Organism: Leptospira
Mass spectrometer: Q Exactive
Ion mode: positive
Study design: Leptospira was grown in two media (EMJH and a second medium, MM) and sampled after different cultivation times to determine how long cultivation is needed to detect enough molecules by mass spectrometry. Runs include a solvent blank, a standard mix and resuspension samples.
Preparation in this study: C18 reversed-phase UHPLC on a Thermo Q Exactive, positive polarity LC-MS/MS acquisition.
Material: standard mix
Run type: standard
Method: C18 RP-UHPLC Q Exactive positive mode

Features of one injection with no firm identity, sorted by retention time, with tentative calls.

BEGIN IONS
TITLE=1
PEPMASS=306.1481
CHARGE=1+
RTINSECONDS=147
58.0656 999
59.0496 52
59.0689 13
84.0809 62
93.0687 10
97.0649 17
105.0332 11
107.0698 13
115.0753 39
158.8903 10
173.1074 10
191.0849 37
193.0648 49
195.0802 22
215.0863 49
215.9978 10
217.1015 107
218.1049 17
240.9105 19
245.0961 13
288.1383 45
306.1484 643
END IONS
Fragments: 217.1015 C17H13+, 58.0656 C3H8N+. Ion formula probably C20H20NO2+. Estimated probability 0.57.

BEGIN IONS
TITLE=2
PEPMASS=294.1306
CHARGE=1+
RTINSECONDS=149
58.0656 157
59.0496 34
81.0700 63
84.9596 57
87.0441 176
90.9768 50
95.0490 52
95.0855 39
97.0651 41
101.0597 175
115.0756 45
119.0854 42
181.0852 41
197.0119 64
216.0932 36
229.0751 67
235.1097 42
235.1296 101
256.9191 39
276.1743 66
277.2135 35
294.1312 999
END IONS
Likely formula C13H21NO5 ([M+Na]+, ion C13H21NNaO5+). This ion alone may not settle the call. Estimated probability 0.88.

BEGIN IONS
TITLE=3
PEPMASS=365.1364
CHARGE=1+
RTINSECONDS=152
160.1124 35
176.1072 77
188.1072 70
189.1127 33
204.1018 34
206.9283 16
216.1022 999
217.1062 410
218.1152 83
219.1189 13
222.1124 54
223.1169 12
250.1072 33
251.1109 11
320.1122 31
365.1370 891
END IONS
Ion formula probably C20H22NaO5+. This ion alone may not settle the call.

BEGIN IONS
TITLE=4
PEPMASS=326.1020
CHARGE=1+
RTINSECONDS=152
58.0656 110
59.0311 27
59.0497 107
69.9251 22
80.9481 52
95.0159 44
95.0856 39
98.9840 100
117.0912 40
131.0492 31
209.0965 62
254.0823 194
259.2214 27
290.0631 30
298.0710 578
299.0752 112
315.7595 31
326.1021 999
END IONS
Precursor loses C2H4 to 298.0710. Assigned ions: 298.0710 C16H12NO5+, 254.0823 C15H12NO3+, 58.0656 C3H8N+. Likely formula C18H15NO5 ([M+H]+, ion C18H16NO5+). Estimated probability 0.76.

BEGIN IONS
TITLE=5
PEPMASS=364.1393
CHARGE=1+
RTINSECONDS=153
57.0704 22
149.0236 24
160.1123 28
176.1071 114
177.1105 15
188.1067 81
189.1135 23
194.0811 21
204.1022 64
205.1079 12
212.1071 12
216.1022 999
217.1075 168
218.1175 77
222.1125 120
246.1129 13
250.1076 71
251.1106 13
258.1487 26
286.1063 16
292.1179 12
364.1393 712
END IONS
Ion formula probably C18H22NO7+. This ion alone may not settle the call. Estimated probability 0.81.

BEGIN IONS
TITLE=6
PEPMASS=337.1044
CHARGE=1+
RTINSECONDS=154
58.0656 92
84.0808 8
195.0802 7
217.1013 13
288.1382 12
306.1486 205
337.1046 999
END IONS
Ion formula C18H18NaO5+; adduct and structure open. This ion alone may not settle the call.

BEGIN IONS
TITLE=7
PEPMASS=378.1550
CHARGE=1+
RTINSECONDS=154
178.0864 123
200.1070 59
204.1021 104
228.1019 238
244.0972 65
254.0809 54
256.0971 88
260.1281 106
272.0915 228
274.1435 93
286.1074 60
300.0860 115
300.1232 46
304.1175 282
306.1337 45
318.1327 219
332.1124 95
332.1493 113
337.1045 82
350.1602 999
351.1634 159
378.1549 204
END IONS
Precursor loses CO to 350.1602, CH2O2 to 332.1493. Fragments: 350.1602 C18H24NO6+, 304.1175 C16H18NO5+, 272.0915 C15H14NO4+, 228.1019 C14H14NO2+. Likely formula C19H23NO7 ([M+H]+, ion C19H24NO7+). Estimated probability 0.90.

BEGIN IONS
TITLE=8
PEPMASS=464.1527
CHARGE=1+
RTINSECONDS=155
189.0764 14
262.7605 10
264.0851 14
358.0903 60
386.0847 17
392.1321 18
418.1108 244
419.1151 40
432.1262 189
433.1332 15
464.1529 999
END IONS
Precursor loses CH4O to 432.1262, C2H6O to 418.1108. Formula candidates: C20H27NNaO10+ 0.31; C26H26NO5S+ 0.14; C15H31NO13P+ 0.11. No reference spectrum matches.
